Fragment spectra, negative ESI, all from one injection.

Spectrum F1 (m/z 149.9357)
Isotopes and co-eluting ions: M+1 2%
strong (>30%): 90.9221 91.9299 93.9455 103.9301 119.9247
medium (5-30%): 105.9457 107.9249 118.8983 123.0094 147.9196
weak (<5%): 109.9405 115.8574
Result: Likely inorganic or metal-containing ion. (p = 0.80). RT 24.4 min. Energy setting: 21.5.

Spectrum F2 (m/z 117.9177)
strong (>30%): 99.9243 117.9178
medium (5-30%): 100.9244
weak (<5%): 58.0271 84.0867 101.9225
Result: Likely inorganic or metal-containing ion. This scan alone may not settle the call. (p = 0.78) The spectrum may be mixed. RT 24.4 min. Energy setting: 21.5.

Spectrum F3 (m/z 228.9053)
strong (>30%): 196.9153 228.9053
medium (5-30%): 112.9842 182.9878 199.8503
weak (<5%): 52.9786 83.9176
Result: Likely inorganic or metal-containing ion. (p = 0.80). RT 24.4 min. Energy setting: 21.5.

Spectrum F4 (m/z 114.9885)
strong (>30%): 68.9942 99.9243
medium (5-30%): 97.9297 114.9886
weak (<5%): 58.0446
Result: Likely inorganic or metal-containing ion. This scan alone may not settle the call. (p = 0.78) The spectrum may be mixed. RT 24.4 min. Energy setting: 21.5.

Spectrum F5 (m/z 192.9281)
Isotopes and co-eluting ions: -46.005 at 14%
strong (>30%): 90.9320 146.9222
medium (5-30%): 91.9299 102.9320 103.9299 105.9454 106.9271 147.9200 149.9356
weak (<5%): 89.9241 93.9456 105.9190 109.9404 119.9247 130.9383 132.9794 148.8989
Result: Likely inorganic or metal-containing ion. (p = 0.80). RT 24.4 min. Energy setting: 21.5.

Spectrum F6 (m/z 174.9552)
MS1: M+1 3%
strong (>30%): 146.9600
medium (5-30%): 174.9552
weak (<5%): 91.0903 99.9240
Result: Likely inorganic or metal-containing ion. This scan alone may not settle the call. (p = 0.78). RT 24.4 min. Energy setting: 21.5.

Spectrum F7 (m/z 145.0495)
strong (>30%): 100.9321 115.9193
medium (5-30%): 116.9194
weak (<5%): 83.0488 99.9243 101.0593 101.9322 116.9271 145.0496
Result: Likely inorganic or metal-containing ion. (p = 0.80) The spectrum may be mixed. RT 24.4 min. Energy setting: 21.5.

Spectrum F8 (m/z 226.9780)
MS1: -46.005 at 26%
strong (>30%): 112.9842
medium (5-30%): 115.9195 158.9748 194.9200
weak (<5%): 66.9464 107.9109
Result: Likely inorganic or metal-containing ion. (p = 0.80). RT 24.4 min. Energy setting: 21.5.

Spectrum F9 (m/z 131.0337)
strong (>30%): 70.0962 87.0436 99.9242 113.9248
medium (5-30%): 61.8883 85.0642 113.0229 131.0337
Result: Neutral losses: CO2 to 87.0436. No formula scored well. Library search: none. The spectrum may be mixed. RT 24.4 min. Energy setting: 21.5.

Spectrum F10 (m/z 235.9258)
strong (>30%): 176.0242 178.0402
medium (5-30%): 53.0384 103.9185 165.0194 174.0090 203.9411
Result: Likely inorganic or metal-containing ion. This scan alone may not settle the call. (p = 0.78) The spectrum may be mixed. RT 24.4 min. Energy setting: 21.5.

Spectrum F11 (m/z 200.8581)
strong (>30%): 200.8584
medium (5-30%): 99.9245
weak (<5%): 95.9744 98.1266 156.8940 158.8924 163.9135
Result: Likely inorganic or metal-containing ion. (p = 0.80). RT 24.4 min. Energy setting: 21.5.

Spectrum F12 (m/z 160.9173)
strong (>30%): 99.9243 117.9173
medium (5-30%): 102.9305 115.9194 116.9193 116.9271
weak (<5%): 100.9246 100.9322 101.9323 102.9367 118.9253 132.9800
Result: Likely inorganic or metal-containing ion. (p = 0.80) The spectrum may be mixed. RT 24.4 min. Energy setting: 21.5.

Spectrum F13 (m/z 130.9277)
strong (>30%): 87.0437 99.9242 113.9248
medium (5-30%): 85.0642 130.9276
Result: Likely inorganic or metal-containing ion. (p = 0.80) The spectrum may be mixed. RT 24.4 min. Energy setting: 21.5.

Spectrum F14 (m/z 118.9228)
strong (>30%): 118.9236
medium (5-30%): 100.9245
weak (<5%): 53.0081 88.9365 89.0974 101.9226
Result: Likely inorganic or metal-containing ion. (p = 0.65) The spectrum may be mixed. RT 24.4 min. Energy setting: 21.5.

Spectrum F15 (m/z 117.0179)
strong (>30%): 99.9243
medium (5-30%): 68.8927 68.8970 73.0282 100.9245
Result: Likely inorganic or metal-containing ion. (p = 0.80) The spectrum may be mixed. RT 24.4 min. Energy setting: 21.5.

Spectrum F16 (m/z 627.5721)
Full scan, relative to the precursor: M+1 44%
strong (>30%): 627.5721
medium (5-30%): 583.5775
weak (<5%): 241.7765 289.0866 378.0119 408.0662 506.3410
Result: Tentative composition C42H75O3-. This scan alone may not settle the call. RT 24.4 min. Energy setting: 21.5.

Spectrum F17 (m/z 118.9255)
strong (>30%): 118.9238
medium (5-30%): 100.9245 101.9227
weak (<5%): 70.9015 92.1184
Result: Likely inorganic or metal-containing ion. (p = 0.65) The spectrum may be mixed. RT 24.5 min. Energy setting: 21.5.

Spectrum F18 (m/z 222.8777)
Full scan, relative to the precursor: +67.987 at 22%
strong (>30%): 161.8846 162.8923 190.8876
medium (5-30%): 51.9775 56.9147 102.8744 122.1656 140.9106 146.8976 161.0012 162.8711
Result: Likely inorganic or metal-containing ion. (p = 0.80). RT 24.5 min. Energy setting: 21.5.

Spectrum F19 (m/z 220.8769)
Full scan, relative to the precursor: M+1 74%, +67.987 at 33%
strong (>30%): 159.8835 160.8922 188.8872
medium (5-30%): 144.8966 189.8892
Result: Likely inorganic or metal-containing ion. (p = 0.80). RT 24.5 min. Energy setting: 21.5.

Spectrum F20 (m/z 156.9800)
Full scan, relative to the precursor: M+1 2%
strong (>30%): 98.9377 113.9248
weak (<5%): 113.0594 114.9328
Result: Likely inorganic or metal-containing ion. (p = 0.80). RT 24.5 min. Energy setting: 21.5.

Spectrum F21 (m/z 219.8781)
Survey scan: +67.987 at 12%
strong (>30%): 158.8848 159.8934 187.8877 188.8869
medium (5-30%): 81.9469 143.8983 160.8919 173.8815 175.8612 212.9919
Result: Likely inorganic or metal-containing ion. (p = 0.80). RT 24.5 min. Energy setting: 21.5.

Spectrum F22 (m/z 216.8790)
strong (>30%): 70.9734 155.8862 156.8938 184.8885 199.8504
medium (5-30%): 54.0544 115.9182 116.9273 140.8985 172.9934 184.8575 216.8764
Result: Likely inorganic or metal-containing ion. (p = 0.80) The spectrum may be mixed. RT 24.5 min. Energy setting: 21.5.

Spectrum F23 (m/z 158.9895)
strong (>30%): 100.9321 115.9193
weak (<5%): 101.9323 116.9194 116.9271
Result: Likely inorganic or metal-containing ion. (p = 0.80) The spectrum may be mixed. RT 24.5 min. Energy setting: 21.5.

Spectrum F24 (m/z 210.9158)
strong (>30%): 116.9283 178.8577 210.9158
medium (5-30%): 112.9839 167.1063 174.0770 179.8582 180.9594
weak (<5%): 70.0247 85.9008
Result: Likely inorganic or metal-containing ion. (p = 0.80). RT 24.5 min. Energy setting: 21.5.

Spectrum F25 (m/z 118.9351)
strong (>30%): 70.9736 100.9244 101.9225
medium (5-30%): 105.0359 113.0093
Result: Likely inorganic or metal-containing ion. This scan alone may not settle the call. (p = 0.78) The spectrum may be mixed. RT 24.5 min. Energy setting: 21.5.

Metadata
Sample origin: Solanum lycopersicum
MS platform: Thermo Q Exactive Plus Orbitrap
Preparation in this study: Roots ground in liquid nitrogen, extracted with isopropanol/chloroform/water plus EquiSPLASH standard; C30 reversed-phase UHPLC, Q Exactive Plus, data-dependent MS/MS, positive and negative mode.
Sample: extract: isopropanol/chloroform/methanol lipid extraction; strain: Moneymaker; material: roots; treatment: hypoxia (48 h waterlogging); method: C30 reversed phase, negative mode
Study: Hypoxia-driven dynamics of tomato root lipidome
